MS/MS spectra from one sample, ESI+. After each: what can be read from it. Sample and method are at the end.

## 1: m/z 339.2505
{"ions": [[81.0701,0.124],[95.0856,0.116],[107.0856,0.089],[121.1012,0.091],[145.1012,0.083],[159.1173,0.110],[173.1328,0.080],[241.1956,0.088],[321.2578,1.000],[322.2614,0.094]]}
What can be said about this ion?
Best ion formula, uncertain: C18H36NaO4+. This spectrum alone may not be enough to confirm it. Retention time: 344 s.

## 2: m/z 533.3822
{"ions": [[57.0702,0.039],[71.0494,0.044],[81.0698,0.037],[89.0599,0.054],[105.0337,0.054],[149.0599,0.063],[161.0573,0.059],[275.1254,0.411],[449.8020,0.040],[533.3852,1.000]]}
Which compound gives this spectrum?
Small ions: 89.0599 C4H9O2+, 81.0698 C6H9+, 71.0494 C4H7O+, 57.0702 C4H9+. Formula: undetermined. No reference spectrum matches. Retention time: 346 s.

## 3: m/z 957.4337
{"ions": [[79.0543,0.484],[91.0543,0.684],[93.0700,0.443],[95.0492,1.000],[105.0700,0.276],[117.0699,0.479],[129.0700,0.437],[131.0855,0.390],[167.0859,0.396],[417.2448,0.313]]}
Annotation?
Small ions: 131.0855 C10H11+, 129.0700 C10H9+, 117.0699 C9H9+, 105.0700 C8H9+, 95.0492 C6H7O+, 93.0700 C7H9+, 91.0543 C7H7+, 79.0543 C6H7+. Commonly read as 91.0543 (benzyl or tropylium), though other structures fit. Formula: undetermined. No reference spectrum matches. Retention time: 353 s.

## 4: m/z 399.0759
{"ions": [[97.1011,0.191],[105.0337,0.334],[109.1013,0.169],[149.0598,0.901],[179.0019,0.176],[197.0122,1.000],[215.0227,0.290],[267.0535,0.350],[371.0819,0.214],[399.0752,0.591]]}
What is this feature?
Mass differences fit CO to 371.0819. Small ions: 109.1013 C8H13+, 97.1011 C7H13+. Formula candidates: C18H15N4O5S+, score 0.13. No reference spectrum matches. Retention time: 353 s.

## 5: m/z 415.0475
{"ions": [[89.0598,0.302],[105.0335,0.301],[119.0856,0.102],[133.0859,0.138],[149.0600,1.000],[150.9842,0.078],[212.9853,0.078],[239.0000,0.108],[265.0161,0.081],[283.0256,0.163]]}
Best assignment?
Small ions: 133.0859 C6H13O3+, 119.0856 C9H11+, 89.0598 C4H9O2+. Commonly read as 89.0598 (polyethylene glycol unit), though other structures fit. Formula: undetermined. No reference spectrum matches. Retention time: 354 s.

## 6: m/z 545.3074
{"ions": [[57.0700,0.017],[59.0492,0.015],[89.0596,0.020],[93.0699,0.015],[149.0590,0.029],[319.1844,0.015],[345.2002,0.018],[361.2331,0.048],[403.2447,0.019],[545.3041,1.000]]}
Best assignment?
Small ions: 93.0699 C7H9+, 89.0596 C4H9O2+, 59.0492 C3H7O+, 57.0700 C4H9+. Commonly read as 89.0596 (polyethylene glycol unit), though other structures fit. Formula: undetermined. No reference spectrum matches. Retention time: 354 s.

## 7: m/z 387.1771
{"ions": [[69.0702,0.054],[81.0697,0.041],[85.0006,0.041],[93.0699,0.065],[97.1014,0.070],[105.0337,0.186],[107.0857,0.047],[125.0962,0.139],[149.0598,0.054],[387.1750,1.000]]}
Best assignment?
Small ions: 125.0962 C8H13O+, 107.0857 C8H11+, 97.1014 C7H13+, 93.0699 C7H9+, 81.0697 C6H9+, 69.0702 C5H9+. Formula candidates: C20H28NaO6+, score 0.25; C17H27N2O8+, score 0.09. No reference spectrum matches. Retention time: 356 s.

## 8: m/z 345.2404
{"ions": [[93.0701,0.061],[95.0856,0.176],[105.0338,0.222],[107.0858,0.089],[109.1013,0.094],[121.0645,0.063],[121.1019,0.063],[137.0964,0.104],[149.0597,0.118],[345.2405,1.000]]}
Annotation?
Small ions: 137.0964 C9H13O+, 121.1019 C9H13+, 109.1013 C8H13+, 107.0858 C8H11+, 95.0856 C7H11+, 93.0701 C7H9+. Formula candidates: C20H34NaO3+, score 0.19. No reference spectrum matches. Retention time: 356 s.

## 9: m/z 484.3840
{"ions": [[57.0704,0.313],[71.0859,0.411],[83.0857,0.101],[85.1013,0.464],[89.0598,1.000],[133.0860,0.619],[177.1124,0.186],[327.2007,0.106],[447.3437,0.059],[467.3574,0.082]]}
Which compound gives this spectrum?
Tentatively CCCCCCCCCCOCCOCCOCCOCCOCCOCCOCCO or a related isomer (C24H50O8, [M+NH4]+). Likely class: Organooxygen compounds. Confidence 0.68. Retention time: 360 s.
Candidates for C24H50O8 [M+NH4]+, with the chance of each: CCCCCCCCCCOCCOCCOCCOCCOCCOCCOCCO: 68%; something else: 32%
Fragment ions: 467.3574 C24H51O8+; 327.2007 C14H31O8+; 177.1124 C8H17O4+; 133.0860 C6H13O3+; 89.0598 C4H9O2+; 85.1013 C6H13+; 83.0857 C6H11+; 71.0859 C5H11+; 57.0704 C4H9+

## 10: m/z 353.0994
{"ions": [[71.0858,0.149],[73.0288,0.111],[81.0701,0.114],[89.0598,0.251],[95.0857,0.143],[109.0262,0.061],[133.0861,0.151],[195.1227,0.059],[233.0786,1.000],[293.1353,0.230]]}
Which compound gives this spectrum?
Best ion formula, uncertain: C18H18NaO6+. Confidence 0.59. Retention time: 361 s.
Fragment ions: 233.0786 C11H14NaO4+; 133.0861 C6H13O3+; 109.0262 C4H6NaO2+; 95.0857 C7H11+; 89.0598 C4H9O2+; 81.0701 C6H9+; 73.0288 C3H5O2+; 71.0858 C5H11+

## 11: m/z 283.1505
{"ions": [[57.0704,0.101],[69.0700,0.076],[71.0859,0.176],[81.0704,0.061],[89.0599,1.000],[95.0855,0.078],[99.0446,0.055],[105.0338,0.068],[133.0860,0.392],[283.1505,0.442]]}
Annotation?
Small ions: 133.0860 C6H13O3+, 99.0446 C5H7O2+, 95.0855 C7H11+, 89.0599 C4H9O2+, 81.0704 C6H9+, 71.0859 C5H11+, 69.0700 C5H9+, 57.0704 C4H9+. Commonly read as 133.0860 (polyethylene glycol unit), 89.0599 (polyethylene glycol unit), though other structures fit. Formula: undetermined. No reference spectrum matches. Retention time: 366 s.

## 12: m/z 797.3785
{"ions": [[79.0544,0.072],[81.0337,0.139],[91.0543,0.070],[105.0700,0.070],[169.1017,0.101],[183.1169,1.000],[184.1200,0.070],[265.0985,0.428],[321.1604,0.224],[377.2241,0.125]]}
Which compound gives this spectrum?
Small ions: 169.1017 C13H13+, 105.0700 C8H9+, 91.0543 C7H7+, 81.0337 C5H5O+, 79.0544 C6H7+. Formula: undetermined. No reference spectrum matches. Retention time: 368 s.

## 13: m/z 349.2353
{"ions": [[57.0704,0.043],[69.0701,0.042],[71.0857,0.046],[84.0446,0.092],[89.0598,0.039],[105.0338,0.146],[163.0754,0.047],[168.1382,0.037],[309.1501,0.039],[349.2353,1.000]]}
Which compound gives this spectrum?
Small ions: 168.1382 C10H18NO+, 89.0598 C4H9O2+, 84.0446 C4H6NO+, 71.0857 C5H11+, 69.0701 C5H9+, 57.0704 C4H9+. Commonly read as 89.0598 (polyethylene glycol unit), 84.0446 (glutamate or glutamine fragment), though other structures fit. Formula: undetermined. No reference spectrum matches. Retention time: 375 s.

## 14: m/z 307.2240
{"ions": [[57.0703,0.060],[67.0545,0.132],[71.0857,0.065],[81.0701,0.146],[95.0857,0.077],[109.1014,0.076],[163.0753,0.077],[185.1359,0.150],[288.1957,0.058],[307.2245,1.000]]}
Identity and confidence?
Best ion formula, uncertain: C17H32NaO3+. Another ion of the same compound would help confirm this. Confidence 0.73. Retention time: 378 s.
Fragment ions: 307.2245 C17H32NaO3+ precursor; 109.1014 C8H13+; 95.0857 C7H11+; 81.0701 C6H9+; 71.0857 C5H11+; 67.0545 C5H7+; 57.0703 C4H9+

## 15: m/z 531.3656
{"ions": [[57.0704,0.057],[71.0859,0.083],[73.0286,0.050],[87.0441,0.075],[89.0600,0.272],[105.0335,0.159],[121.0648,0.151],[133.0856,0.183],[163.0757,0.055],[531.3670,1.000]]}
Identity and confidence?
Best ion formula, uncertain: C30H52NaO6+. Confidence 0.68. Retention time: 381 s.
Fragment ions: 531.3670 C30H52NaO6+ precursor; 163.0757 C10H11O2+; 121.0648 C8H9O+; 105.0335 C7H5O+; 87.0441 C4H7O2+; 73.0286 C3H5O2+; 71.0859 C5H11+; 57.0704 C4H9+

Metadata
Species: Homo sapiens
Acquired on: Q Exactive
Run details: material: feces; swab type: S2; extract: 50% methanol; method: C18 RP-UHPLC Q Exactive positive
Project: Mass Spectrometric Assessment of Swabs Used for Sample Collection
